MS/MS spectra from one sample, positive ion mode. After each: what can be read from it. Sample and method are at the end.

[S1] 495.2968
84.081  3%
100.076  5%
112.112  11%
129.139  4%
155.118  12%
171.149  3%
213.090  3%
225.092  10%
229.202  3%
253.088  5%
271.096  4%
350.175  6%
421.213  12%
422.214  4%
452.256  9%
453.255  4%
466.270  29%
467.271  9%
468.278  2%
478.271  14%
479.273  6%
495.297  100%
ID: Likely formula C28H38N4O4 ([M+H]+, ion C28H39N4O4+). Retention 167 s.
Annotated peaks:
  84.081 C5H10N+
  100.076 C5H10NO+
  112.112 C7H14N+
  129.139 C7H17N2+
  155.118 C8H15N2O+
  171.149 C9H19N2O+
  213.090 C14H13O2+
  229.202 C11H25N4O+
  253.088 C19H11N+•
  271.096 C16H15O4+
  350.175 C22H24NO3+
  421.213 C25H29N2O4+ (C3H10N2 lost)
  452.256 C26H34N3O4+ (C2H5N lost)
  466.270 C27H36N3O4+ (CH3N lost)
  478.271 C28H36N3O4+ (NH3 lost)
  495.297 C28H39N4O4+ precursor
Structure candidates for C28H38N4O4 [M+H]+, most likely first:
  O=C1CC2NCCCNCCCCN(CCCN1)C(=O)CCc1ccc(O)c(c1)Oc1ccc2cc1 (in silico), p=0.17
  something else, p=0.83

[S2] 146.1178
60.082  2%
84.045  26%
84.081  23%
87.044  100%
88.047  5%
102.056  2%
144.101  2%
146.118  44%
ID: [M]+ of C7H16NO2; best candidate, uncertain: Acetylcholine, CC(=O)OCC[N+](C)(C)C. Retention 15 s.
Annotated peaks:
  84.045 C4H6NO+ (C3H10O lost)
  84.081 C5H10N+ (C2H6O2 lost)
  87.044 C4H7O2+ (C3H9N lost)
  146.118 C7H16NO2+ precursor
Structure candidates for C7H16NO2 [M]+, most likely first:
  Acetylcholine, CC(=O)OCC[N+](C)(C)C, p=0.56
  Deoxycarnitine, C[N+](C)(C)CCCC(=O)O, p=0.09
  something else, p=0.35

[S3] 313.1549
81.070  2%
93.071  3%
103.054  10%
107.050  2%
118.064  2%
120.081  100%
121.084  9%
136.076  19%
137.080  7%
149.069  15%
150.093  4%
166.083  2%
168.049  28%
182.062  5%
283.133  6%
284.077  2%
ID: Tentatively Phe-Phe, NC(Cc1ccccc1)C(=O)NC(Cc1ccccc1)C(=O)O or a related isomer (C18H20N2O3, [M+H]+). A better scan would help confirm this. Retention 187 s.
Annotated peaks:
  103.054 C8H7+
  120.081 C8H10N+
  136.076 C8H10NO+
Structure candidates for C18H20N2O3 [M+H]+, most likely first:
  Phe-Phe, NC(Cc1ccccc1)C(=O)NC(Cc1ccccc1)C(=O)O, p=0.65
  something else, p=0.35

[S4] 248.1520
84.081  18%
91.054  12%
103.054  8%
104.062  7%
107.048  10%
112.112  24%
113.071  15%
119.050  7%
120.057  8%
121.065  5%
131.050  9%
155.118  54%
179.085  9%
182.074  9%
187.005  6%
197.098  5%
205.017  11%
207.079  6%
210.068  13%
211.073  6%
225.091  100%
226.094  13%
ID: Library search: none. No confident formula. Small ions: 155.118 C8H15N2O+, 113.071 C5H9N2O+, 112.112 C7H14N+, 84.081 C5H10N+. Commonly read as 84.081 (lysine or pipecolate immonium), though other structures fit. Retention 166 s.

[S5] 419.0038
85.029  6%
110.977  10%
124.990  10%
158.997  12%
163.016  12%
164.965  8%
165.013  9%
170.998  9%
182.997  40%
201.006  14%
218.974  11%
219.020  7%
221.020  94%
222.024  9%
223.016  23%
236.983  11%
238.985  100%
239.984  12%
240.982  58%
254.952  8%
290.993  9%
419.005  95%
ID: [M+Na]+ of C12H19Cl3O8; probably Sucralose, OCC1OC(OC2(CCl)OC(CCl)C(O)C2O)C(O)C(O)C1Cl or a near isomer. Retention 148 s.
Annotated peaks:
  85.029 C4H5O2+
  110.977 C3H5Cl2+
  219.020 C12H8ClO2+
  223.016 C11H8ClO3+
  238.985 C6H10Cl2NaO4+
  240.982 C11H7Cl2O2+
  419.005 C12H19Cl3NaO8+ precursor
Structure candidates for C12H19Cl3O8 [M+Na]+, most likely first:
  Sucralose, OCC1OC(OC2(CCl)OC(CCl)C(O)C2O)C(O)C(O)C1Cl, p=0.31
  OC1C(CCl)OC(OC2(CCl)OC(CCl)C(O)C2O)C(O)C1O, p=0.18
  OCC1OC(CCl)(OC2OC(CCl)C(Cl)C(O)C2O)C(O)C1O, p=0.12
  OCC1(OC2OC(CCl)C(Cl)C(O)C2O)OC(CCl)C(O)C1O, p=0.11
  CC1(OC2OC(CO)C(Cl)C(O)C2O)OC(C(Cl)Cl)C(O)C1O, p=0.08
  something else, p=0.20

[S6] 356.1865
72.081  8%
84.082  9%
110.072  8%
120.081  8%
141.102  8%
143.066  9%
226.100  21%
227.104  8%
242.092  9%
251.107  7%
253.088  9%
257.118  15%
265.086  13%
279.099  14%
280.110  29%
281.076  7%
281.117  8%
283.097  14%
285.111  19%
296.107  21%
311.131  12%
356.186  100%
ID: Ion formula probably C21H26NO4+. A better scan would help confirm this. Retention 172 s.

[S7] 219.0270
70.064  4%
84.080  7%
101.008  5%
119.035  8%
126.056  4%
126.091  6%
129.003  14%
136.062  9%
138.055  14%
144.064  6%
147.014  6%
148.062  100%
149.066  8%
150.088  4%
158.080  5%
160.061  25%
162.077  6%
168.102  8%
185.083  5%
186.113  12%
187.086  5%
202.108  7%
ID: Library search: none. No confident formula. Small ions: 119.035 C5H3N4+. Retention 14 s.

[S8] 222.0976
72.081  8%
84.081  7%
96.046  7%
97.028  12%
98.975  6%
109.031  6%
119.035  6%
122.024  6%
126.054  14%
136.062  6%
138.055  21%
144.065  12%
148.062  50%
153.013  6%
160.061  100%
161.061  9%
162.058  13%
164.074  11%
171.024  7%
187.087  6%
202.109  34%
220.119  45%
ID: Likely formula C8H15NO6 ([M+H]+, ion C8H16NO6+). Retention 18 s.
Annotated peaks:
  72.081 C4H10N+
  84.081 C5H10N+
  97.028 C5H5O2+
  119.035 C4H7O4+
  122.024 C6H4NO2+
  126.054 C6H8NO2+ (C2H8O4 lost)
  138.055 C7H8NO2+ (CH8O4 lost)
  144.065 C6H10NO3+ (C2H6O3 lost)
  160.061 C6H10NO4+ (C2H6O2 lost)
Structure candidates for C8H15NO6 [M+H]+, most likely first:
  N-Acetyl-D-Mannosamine, CC(=O)NC(C=O)C(O)C(O)C(O)CO, p=0.28
  N-acetylglucosamine, CC(=O)NC1C(O)OC(CO)C(O)C1O, p=0.07
  something else, p=0.65

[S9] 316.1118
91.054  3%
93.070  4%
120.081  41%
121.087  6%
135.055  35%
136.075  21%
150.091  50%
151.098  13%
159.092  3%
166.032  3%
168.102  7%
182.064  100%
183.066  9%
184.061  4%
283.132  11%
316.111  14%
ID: [M+H]+ of C16H17N3O2S, probably 5-O-Desmethyl Omeprazole Sulfide, COc1c(C)cnc(CSc2nc3ccc(O)cc3[nH]2)c1C. Retention 184 s.
Annotated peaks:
  93.070 C7H9+
  120.081 C8H10N+
  135.055 C7H7N2O+
  136.075 C8H10NO+
  150.091 C9H12NO+
  168.102 C9H14NO2+
  182.064 C9H12NOS+
  283.132 C16H17N3O2+•
  316.111 C16H18N3O2S+ precursor
Structure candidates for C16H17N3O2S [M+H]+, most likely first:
  5-O-Desmethyl Omeprazole Sulfide, COc1c(C)cnc(CSc2nc3ccc(O)cc3[nH]2)c1C, p=0.76
  something else, p=0.24

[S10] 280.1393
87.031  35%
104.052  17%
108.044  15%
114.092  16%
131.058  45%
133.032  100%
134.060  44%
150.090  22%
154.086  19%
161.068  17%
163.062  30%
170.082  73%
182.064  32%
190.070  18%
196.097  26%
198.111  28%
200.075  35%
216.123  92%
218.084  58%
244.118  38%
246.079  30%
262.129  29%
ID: Likely formula C11H21NO7 ([M+H]+, ion C11H22NO7+). Retention 19 s.
Annotated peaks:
  108.044 C6H6NO+
  114.092 C6H12NO+
  134.060 C8H8NO+
  150.090 C9H12NO+
  154.086 C8H12NO2+
  163.062 C9H9NO2+•
  170.082 C8H12NO3+
  190.070 C7H12NO5+ (C4H10O2 lost)
  196.097 C10H14NO3+ (CH8O4 lost)
  216.123 C10H18NO4+ (CH2O2 + H2O lost)
  244.118 C11H18NO5+ (2 H2O lost)
  262.129 C11H20NO6+ (H2O lost)
Structure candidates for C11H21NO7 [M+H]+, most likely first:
  CC(C)C(NC(C=O)C(O)C(O)C(O)CO)C(=O)O, p=0.18
  CC(C)C(NCC(=O)C(O)C(O)C(O)CO)C(=O)O, p=0.13
  N-(1-Deoxy-1-fructosyl)valine, CC(C)C(NCC1(O)OC(CO)C(O)C1O)C(=O)O, p=0.09
  N-(1-deoxy-fructopyranos-1-yl)-valine betaine, CC(C)C(NCC1(O)OCC(O)C(O)C1O)C(=O)O, p=0.05
  something else, p=0.55

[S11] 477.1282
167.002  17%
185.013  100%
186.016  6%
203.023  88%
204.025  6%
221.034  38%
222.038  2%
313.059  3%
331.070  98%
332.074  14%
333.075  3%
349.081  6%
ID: Likely metal adduct ion. Retention 43 s.

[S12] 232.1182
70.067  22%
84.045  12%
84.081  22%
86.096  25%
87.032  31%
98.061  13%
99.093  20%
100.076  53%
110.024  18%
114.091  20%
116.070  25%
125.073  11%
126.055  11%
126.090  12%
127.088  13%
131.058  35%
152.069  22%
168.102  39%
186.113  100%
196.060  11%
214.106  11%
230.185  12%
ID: Likely formula C10H17NO5 ([M+H]+, ion C10H18NO5+). Retention 19 s.
Annotated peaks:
  84.045 C4H6NO+
  84.081 C5H10N+
  86.096 C5H12N+
  98.061 C5H8NO+
  100.076 C5H10NO+
  110.024 C5H4NO2+
  114.091 C6H12NO+
  116.070 C5H10NO2+
  126.055 C6H8NO2+
  168.102 C9H14NO2+ (CH2O2 + H2O lost)
  186.113 C9H16NO3+ (CH2O2 lost)

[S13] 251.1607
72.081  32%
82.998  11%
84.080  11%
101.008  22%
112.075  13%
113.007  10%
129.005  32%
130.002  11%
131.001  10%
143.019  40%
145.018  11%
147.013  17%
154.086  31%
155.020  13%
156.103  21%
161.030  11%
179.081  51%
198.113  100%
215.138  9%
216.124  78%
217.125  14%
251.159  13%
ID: Likely formula C10H22N2O5 ([M+H]+, ion C10H23N2O5+). A better scan would help confirm this. Retention 13 s.
Annotated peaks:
  72.081 C4H10N+
  82.998 H3O5+
  84.080 C5H10N+
  112.075 C6H10NO+
  154.086 C8H12NO2+ (C2H11NO3 lost)
  156.103 C8H14NO2+ (C2H9NO3 lost)
  198.113 C10H16NO3+ (2 H2O + NH3 lost)
  215.138 C10H19N2O3+ (2 H2O lost)
  216.124 C10H18NO4+ (H2O + NH3 lost)
  251.159 C10H23N2O5+ precursor
Structure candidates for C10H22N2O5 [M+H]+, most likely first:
  NCCCCNCC(=O)C(O)C(O)C(O)CO (in silico), p=0.09
  NCCCCNCC1(O)OCC(O)C(O)C1O (in silico), p=0.06
  NCCCCNC(C=O)C(O)C(O)C(O)CO (in silico), p=0.03
  something else, p=0.82

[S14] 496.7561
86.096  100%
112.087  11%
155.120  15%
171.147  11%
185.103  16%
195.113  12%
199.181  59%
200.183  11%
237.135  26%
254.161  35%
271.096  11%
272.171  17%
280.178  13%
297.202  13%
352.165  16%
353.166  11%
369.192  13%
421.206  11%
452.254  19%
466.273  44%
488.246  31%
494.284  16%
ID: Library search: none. No confident formula. Small ions: 112.087 C5H10N3+, 86.096 C5H12N+. Commonly read as 86.096 (leucine or isoleucine immonium), though other structures fit. Retention 179 s.

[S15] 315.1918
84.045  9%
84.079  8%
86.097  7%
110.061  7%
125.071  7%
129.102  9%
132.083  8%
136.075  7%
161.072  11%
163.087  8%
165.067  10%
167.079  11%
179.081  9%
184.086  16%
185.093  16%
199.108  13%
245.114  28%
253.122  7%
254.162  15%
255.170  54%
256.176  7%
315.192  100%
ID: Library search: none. No confident formula. Neutral losses: C2H4O2 to 255.170. Small ions: 129.102 C6H13N2O+, 125.071 C6H9N2O+, 86.097 C5H12N+, 84.045 C4H6NO+. Commonly read as 84.045 (glutamate or glutamine fragment), though other structures fit. Retention 26 s.

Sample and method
Source: Homo sapiens
Mass spectrometer: maXis
Preparation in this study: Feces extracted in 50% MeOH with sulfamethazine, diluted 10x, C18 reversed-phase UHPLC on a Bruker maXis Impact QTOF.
Sample metadata: method: C18 RP-UHPLC, Bruker maXis Impact; treatment: no buffer; extract: 50% methanol; clinical group: HIV infection with opioid and methamphetamine addiction; material: feces
Study: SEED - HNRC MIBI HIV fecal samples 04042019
Keywords: CMI, SEED, HIV, fecal, Human
